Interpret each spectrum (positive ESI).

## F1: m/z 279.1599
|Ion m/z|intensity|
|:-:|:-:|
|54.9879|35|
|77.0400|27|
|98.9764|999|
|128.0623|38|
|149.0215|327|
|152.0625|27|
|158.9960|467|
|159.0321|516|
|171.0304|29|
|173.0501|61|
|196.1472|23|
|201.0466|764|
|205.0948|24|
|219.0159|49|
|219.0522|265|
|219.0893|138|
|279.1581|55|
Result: Probably not a sample metabolite as such: calcium adduct ion, CaC10H27N2O4+. Eluted at 291 s.

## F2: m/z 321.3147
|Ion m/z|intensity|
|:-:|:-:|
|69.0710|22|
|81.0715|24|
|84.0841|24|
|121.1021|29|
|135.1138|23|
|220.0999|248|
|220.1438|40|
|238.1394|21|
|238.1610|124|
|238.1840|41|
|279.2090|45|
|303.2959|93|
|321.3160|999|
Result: Ion formula probably C22H41O+. A better scan would help confirm this. Eluted at 267 s.

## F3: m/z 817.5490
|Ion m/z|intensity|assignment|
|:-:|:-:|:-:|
|163.1119|73|C11H15O+|
|179.1055|83|C9H13N3O+•|
|219.1738|300|C15H23O+|
|308.1225|31||
|346.1722|22||
|364.1873|72|C18H26N3O5+|
|444.2271|29|C27H30N3O3+|
|470.2306|156||
|526.2878|143||
|576.2603|62||
|582.3554|46||
|632.3341|169|C36H46N3O7+|
|688.3932|552|C40H54N3O7+|
|697.5235|56||
|713.4896|57||
|744.4595|284|C44H62N3O7+ (loss of C4H11N)|
|800.5143|150||
|817.5452|999|precursor|
Result: Ion formula probably C48H73N4O7+. A better scan would help confirm this. Eluted at 300 s.

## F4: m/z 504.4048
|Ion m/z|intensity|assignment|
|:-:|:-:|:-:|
|83.0861|23|C6H11+|
|84.0842|11||
|88.1110|12||
|97.0650|20|C6H9O+|
|100.1130|464|C6H14N+|
|114.0929|21||
|149.0211|37||
|149.0271|24||
|235.9773|23||
|308.1516|26||
|324.2303|54|C19H32O4+•|
|378.2289|39||
|403.2161|30||
|407.3575|20||
|421.2022|31||
|421.2283|31||
|421.2645|41||
|504.4049|999|precursor|
Result: Ion formula probably C31H54NO4+. A better scan would help confirm this. Eluted at 259 s.

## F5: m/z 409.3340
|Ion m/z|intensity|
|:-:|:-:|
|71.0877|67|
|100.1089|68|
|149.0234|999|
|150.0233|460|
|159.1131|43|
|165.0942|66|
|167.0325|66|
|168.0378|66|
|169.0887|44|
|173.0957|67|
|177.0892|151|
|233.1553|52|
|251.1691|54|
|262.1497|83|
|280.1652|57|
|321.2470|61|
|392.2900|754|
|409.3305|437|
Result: Ion formula probably C25H45O4+. A better scan would help confirm this. Eluted at 294 s.

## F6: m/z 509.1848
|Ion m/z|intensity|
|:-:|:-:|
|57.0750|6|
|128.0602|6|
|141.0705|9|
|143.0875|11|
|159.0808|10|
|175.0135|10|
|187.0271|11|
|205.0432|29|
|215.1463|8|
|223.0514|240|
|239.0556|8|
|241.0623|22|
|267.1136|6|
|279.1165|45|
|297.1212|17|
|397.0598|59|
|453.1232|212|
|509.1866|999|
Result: Reads as metal adduct ion. Eluted at 280 s.

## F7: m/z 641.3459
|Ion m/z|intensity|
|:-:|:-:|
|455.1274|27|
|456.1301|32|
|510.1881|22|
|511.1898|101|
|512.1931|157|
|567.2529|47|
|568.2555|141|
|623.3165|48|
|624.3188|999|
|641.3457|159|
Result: Candidate ion formulas, none certain: C30H56N2NaO7P2+ (score 0.12, explains 100%). Precursor loses NH3 to 624.3188. Eluted at 278 s.

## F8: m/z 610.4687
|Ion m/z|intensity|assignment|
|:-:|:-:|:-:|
|165.0932|225||
|355.0618|37||
|431.3876|999|C29H51O2+|
|575.3774|47||
|608.4055|24||
|610.4644|210|precursor|
Result: C35H64NO7+; most likely C35H60O7 as [M+NH4]+. No structure assigned. A better scan would help confirm this. Eluted at 297 s.
Candidates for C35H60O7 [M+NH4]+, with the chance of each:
- Cc1c(C)c2c(c(C)c1OC1OC(CO)C(O)C(O)C1O)CCC(C)(CCCC(C)CCCC(C)CCCC(C)C)O2: 0.33
- Cc1c(C)c2c(c(C)c1OC1OC(C(O)CO)C(O)C1O)CCC(C)(CCCC(C)CCCC(C)CCCC(C)C)O2: 0.03
- none of these: 0.64

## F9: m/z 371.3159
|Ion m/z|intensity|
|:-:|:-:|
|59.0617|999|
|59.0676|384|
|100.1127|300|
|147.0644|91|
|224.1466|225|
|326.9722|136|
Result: Ion formula C22H43O4+; adduct and structure open. A better scan would help confirm this. Eluted at 296 s.

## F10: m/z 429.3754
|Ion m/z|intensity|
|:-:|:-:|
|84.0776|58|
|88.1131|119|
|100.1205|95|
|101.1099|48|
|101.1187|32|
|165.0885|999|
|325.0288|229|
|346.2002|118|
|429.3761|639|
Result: Ion formula C29H49O2+; adduct and structure open. A better scan would help confirm this. Eluted at 299 s.

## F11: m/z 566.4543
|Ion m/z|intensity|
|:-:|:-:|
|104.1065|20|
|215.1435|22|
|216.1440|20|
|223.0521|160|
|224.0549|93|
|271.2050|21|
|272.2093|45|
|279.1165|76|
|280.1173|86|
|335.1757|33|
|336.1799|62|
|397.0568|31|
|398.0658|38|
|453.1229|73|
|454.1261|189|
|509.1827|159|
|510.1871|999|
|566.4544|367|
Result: Ion formula probably C30H65NO6P+. Eluted at 280 s.

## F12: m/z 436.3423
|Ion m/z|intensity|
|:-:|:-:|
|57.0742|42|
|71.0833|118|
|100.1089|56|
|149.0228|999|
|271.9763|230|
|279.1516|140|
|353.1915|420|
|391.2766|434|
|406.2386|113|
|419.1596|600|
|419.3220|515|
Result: Ion formula probably C26H46NO4+. Eluted at 302 s.

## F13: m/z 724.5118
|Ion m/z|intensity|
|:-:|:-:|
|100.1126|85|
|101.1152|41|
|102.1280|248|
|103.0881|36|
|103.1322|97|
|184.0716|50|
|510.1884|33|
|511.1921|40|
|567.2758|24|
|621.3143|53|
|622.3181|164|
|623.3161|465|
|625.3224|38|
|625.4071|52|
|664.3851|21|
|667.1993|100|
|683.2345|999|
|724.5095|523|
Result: Low-mass fragments fit 102.1280 C6H16N+, 100.1126 C6H14N+. Eluted at 277 s.

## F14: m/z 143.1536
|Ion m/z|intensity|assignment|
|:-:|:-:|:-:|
|59.0638|121||
|84.0816|55|C5H10N+ (loss of C3H9N)|
|101.1079|108|C5H13N2+ (loss of C3H6)|
|102.0937|17||
|143.1550|999|precursor|
Result: C8H19N2+; most likely C8H18N2 as [M+H]+. No structure assigned. Likely class: Organonitrogen compounds. Eluted at 293 s.
Candidates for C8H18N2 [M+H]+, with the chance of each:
- N,N'-di(propan-2-yl)ethene-1,2-diamine, CC(C)NC=CNC(C)C: 0.06
- N,N'-di(propan-2-yl)ethanimidamide, CC(=NC(C)C)NC(C)C: 0.06
- none of these: 0.88

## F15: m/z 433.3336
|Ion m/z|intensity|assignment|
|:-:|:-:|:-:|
|57.0717|52||
|71.0863|118|C5H11+|
|85.1025|200||
|127.1499|50||
|141.1617|46||
|149.0232|496|C8H5O3+|
|275.1643|92|C17H23O3+|
|289.1784|71|C18H25O3+|
|293.1608|24||
|293.1804|54||
|307.1870|98||
|328.9464|25||
|328.9810|13||
|433.3329|999|precursor|
Result: C27H45O4+; most likely C27H44O4 as [M+H]+. No structure assigned. A better scan would help confirm this. Eluted at 300 s.
Candidates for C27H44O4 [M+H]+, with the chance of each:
- 2-O-decyl 1-O-nonyl benzene-1,2-dicarboxylate, CCCCCCCCCCOC(=O)c1ccccc1C(=O)OCCCCCCCCC: 0.11
- none of these: 0.89

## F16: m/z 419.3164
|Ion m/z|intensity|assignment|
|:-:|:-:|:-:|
|57.0714|152||
|71.0878|81||
|71.0960|32||
|85.1012|134|C6H13+|
|127.1480|136|C9H19+|
|149.0244|999|C8H5O3+|
|275.1654|96|C17H23O3+|
|293.1811|210||
|419.3164|932|precursor|
Result: [M+H]+ of C26H42O4; probably Diisononyl phthalate, CC(C)CCCCCCOC(=O)c1ccccc1C(=O)OCCCCCCC(C)C or a near isomer. Eluted at 292 s.
Candidates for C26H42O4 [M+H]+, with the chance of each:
- Diisononyl phthalate, CC(C)CCCCCCOC(=O)c1ccccc1C(=O)OCCCCCCC(C)C: 0.76
- Bis(3,5,5-trimethylhexyl) phthalate, CC(CCOC(=O)c1ccccc1C(=O)OCCC(C)CC(C)(C)C)CC(C)(C)C: 0.08
- none of these: 0.16

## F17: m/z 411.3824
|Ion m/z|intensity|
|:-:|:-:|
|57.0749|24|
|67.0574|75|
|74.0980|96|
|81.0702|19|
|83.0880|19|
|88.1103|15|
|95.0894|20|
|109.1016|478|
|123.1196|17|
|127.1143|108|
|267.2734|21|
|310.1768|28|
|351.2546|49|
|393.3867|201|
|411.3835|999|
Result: Ion formula probably C26H51O3+. A better scan would help confirm this. Eluted at 270 s.

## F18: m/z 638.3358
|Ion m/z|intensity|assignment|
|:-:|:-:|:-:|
|223.0524|57|C11H12O3P+|
|271.2068|48|C19H27O+|
|279.1155|62||
|335.1788|78||
|397.0609|22||
|453.1242|106|C21H27O7P2+|
|509.1869|337|C25H35O7P2+|
|565.2494|269|C29H43O7P2+ (loss of C4H11N)|
|621.3105|999|C33H51O7P2+ (loss of NH3)|
|638.3373|168|precursor|
Result: Ion formula probably C33H54NO7P2+. Eluted at 276 s.
Candidates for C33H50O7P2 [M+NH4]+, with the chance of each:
- CC(C)(C)c1ccc(OP2OCC3(CO2)COP(=O)(Oc2ccc(C(C)(C)C)cc2C(C)(C)C)OC3)c(C(C)(C)C)c1: 0.39
- none of these: 0.61

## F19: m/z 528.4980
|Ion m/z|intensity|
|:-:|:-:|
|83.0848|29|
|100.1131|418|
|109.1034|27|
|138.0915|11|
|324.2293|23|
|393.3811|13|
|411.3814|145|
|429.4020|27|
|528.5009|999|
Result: Candidate ion formulas, none certain: C32H66NO4+ (score 0.74, explains 66%). Under C32H66NO4+: assigned ions: 411.3814 C26H51O3+, 83.0848 C6H11+. Eluted at 273 s.

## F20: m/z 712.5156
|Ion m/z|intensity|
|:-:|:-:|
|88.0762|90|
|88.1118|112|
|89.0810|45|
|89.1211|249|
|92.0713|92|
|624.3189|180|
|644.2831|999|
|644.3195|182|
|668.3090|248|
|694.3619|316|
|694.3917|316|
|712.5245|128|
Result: Low-mass fragments fit 92.0713 C3H10NO2+, 88.1118 C5H14N+, 88.0762 C4H10NO+. Eluted at 276 s.

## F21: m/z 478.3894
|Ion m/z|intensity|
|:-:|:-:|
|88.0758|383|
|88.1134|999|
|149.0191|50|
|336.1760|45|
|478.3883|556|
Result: Ion formula probably C29H52NO4+. A better scan would help confirm this. Eluted at 292 s.

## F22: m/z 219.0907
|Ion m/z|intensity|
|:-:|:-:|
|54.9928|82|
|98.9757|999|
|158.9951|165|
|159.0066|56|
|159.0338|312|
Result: Reads as metal adduct ion. Eluted at 299 s.

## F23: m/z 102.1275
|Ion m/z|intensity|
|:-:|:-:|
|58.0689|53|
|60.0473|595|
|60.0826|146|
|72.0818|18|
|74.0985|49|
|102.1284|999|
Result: Ion formula probably C6H16N+. Eluted at 291 s.

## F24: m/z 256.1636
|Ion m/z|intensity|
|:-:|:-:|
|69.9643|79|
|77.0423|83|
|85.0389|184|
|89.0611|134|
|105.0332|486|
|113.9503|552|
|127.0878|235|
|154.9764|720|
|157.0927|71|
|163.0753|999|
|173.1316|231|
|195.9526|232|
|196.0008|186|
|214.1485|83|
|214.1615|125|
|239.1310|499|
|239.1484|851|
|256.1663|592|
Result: Low-mass fragments fit 85.0389 C3H5N2O+. Eluted at 289 s.

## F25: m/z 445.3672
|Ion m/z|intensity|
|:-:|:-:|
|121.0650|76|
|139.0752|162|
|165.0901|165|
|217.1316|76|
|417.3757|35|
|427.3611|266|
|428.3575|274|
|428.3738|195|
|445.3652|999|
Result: Ion formula probably C29H49O3+. A better scan would help confirm this. Eluted at 302 s.

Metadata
Organism: Homo sapiens
Method: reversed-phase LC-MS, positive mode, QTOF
Clinical group: scleroderma with PAH
Material: plasma
Treatment: rest
Title: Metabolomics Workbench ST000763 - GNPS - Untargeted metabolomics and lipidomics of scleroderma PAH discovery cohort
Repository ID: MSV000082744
